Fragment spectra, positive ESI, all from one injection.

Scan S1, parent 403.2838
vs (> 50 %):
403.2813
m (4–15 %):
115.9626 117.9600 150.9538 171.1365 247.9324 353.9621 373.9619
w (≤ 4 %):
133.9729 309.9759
Best ion formula, uncertain: C23H40NaO4+. Another ion of the same compound would help confirm this. Elutes at 660 s.

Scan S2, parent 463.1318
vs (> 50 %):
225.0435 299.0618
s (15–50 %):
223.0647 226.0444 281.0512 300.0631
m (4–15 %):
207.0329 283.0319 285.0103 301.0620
No annotation. Elutes at 600 s.

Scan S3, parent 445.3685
vs (> 50 %):
165.0909 [C10H13O2+]
s (15–50 %):
203.1058 [C13H15O2+]
m (4–15 %):
137.0947 149.0954 [C10H13O+] 166.0944 167.0553 177.0935 189.0922 [C12H13O2+] 191.1047 225.0401
C29H49O3+; most likely C29H48O3 as [M+H]+. No structure assigned. Class: Prenol lipids. A better scan would help confirm this. (p = 0.85). Elutes at 602 s.
Possible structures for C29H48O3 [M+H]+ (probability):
  Cc1c(C)c2c(c(C)c1O)CCC(C)(CCCC(C)CCCC(C)CCCC(C)C=O)O2 (in silico), p=8%
  Cc1c(C)c2c(c(C)c1O)CCC(C)(CCCC(C)CCCC(C)CCCC1(C)CO1)O2 (in silico), p=4%
  Cc1c(C)c2c(c(C)c1O)CC(=O)C(C)(CCCC(C)CCCC(C)CCCC(C)C)O2, p=3%
  none of these, p=85%

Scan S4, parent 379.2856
vs (> 50 %):
95.0500 [C6H7O+] 113.0606 [C6H9O2+]
m (4–15 %):
95.0876 107.0857 [C8H11+] 131.0857 [C10H11+] 135.1173 [C10H15+] 136.0397 145.1019 [C11H13+] 147.1179 [C11H15+] 157.0997
Best ion formula, uncertain: C23H39O4+. (p = 0.71). Elutes at 625 s.
Possible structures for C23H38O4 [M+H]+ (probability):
  Persenone A, CCCCCC=CCC=CCCCCCC=CC(=O)CC(O)COC(C)=O, p=49%
  none of these, p=51%

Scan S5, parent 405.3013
vs (> 50 %):
151.0766 [C9H11O2+]
s (15–50 %):
191.1053
m (4–15 %):
149.0208 150.0699 152.0805 177.0939 206.1284 223.0664 287.7971 387.2900 [C25H39O3+ (loss of H2O)]
Best ion formula, uncertain: C25H41O4+. Another ion of the same compound would help confirm this. (p = 0.54). Elutes at 576 s.

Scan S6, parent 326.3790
vs (> 50 %):
326.3790 [C22H48N+ (precursor)]
s (15–50 %):
186.2232 [C12H28N+ (loss of C10H20)]
m (4–15 %):
79.0483 174.9994 184.2123 187.2255 233.8532 256.8911
Tentatively Didecyl-dimethylammonium, CCCCCCCCCC[N+](C)(C)CCCCCCCCCC or a related isomer (C22H48N, [M]+). Class: Organonitrogen compounds. (p = 0.62). Elutes at 570 s.
Possible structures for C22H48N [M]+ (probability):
  Didecyl-dimethylammonium, CCCCCCCCCC[N+](C)(C)CCCCCCCCCC, p=62%
  none of these, p=38%

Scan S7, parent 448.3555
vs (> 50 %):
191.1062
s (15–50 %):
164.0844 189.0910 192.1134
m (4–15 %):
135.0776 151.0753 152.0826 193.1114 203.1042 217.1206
Candidate ion formulas, none certain: C26H46N3O3+, score 0.48. Elutes at 566 s.

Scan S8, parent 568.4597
vs (> 50 %):
368.3544 [C23H46NO2+]
s (15–50 %):
284.2945 [C18H38NO+] 311.2993 369.3578 568.4619 [C33H62NO6+ (precursor)]
m (4–15 %):
102.0923 [C5H12NO+] 104.1070 [C5H14NO+] 123.1120 312.3014 312.3347
C33H62NO6+; most likely C33H61NO6 as [M+H]+. No structure assigned. A better scan would help confirm this. (p = 0.82). Elutes at 652 s.
Possible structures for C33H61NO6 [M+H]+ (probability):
  CCCCCCCCCCCCCCCCCC(=O)OCCN1C(C)(C)CC(OC(=O)CCC(=O)O)CC1(C)C (in silico), p=18%
  none of these, p=82%

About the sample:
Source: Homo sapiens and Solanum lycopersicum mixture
Instrument: maXis
Study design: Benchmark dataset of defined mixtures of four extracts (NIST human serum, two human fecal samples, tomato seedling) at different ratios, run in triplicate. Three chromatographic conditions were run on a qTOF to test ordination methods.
Extract: 70/30 methanol/water, SPE Oasis HLB
Material: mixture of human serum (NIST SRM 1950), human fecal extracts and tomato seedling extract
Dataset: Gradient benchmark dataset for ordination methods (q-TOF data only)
